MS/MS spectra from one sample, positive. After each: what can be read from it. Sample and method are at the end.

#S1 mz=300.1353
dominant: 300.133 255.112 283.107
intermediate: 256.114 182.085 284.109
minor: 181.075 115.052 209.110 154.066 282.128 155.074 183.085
C16H18N3O3+; most likely C16H17N3O3 as [M+H]+. No structure assigned. A better scan would help confirm this. RT 6.2 min.
Annotated peaks: 300.133: C16H18N3O3+ precursor | 283.107: C16H15N2O3+ (loss of NH3) | 255.112: C15H15N2O2+ (loss of CH3NO) | 181.075: C12H9N2+ (loss of C4H9NO3)

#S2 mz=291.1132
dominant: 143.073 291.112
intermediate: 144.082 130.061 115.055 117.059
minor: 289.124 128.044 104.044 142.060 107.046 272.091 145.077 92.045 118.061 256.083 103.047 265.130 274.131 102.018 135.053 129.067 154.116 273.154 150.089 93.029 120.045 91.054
C18H15N2O2+; most likely C18H14N2O2 as [M+H]+. No structure assigned. RT 6.2 min.
Candidates for C18H14N2O2 [M+H]+, with the chance of each: O=C1c2ccccc2C(=O)N1CCc1c[nH]c2ccccc12, p=21% | other, p=79%
Annotated peaks: 291.112: C18H15N2O2+ precursor | 143.073: C10H9N+• | 115.055: C9H7+ (loss of C9H8N2O2)

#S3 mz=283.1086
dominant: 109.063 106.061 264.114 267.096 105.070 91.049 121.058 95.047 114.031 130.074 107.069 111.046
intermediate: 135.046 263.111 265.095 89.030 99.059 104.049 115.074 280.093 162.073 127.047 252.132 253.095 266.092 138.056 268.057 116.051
Best ion formula, uncertain: C16H15N2O3+. Some main peaks are unassigned, so the spectrum may be mixed. RT 6.2 min.

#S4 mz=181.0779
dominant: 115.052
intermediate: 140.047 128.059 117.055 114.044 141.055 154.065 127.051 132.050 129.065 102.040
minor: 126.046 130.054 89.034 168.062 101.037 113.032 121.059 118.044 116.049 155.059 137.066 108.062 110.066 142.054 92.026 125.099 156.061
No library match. No formula scored well. Neutral losses: HCN to 154.065. RT 6.3 min.

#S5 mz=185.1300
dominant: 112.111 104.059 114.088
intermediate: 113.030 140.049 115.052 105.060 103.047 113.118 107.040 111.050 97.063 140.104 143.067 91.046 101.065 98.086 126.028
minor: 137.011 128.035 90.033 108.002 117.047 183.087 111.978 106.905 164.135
Best ion formula, uncertain: C9H17N2O2+. The call may need more than this one scan. Some main peaks are unassigned, so the spectrum may be mixed. RT 6.4 min.

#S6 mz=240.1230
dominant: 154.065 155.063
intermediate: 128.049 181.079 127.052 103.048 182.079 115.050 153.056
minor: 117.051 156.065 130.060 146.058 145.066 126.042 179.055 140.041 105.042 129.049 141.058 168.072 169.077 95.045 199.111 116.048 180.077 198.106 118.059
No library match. No formula scored well. RT 6.5 min.

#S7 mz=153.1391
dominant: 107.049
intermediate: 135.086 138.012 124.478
Best ion formula, uncertain: C9H17N2+. Some main peaks are unassigned, so the spectrum may be mixed. RT 6.5 min.

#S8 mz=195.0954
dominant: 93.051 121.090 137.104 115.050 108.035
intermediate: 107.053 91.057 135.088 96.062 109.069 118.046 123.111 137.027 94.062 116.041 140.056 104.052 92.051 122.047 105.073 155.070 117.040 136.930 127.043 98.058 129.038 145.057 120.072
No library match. No formula scored well. RT 6.5 min.

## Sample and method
Sample origin: Paracoccus homiensis
MS platform: micrOTOF-Q II
Preparation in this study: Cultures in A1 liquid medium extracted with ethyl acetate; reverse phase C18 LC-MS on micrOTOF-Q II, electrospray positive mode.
Material: bacterial culture extract
Extract: ethyl acetate
Medium: A1 liquid medium
Insecticidal activity class: C
Method: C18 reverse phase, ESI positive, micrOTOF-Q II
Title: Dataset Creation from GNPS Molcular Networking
Tags: Marine, Bacteria
Accession: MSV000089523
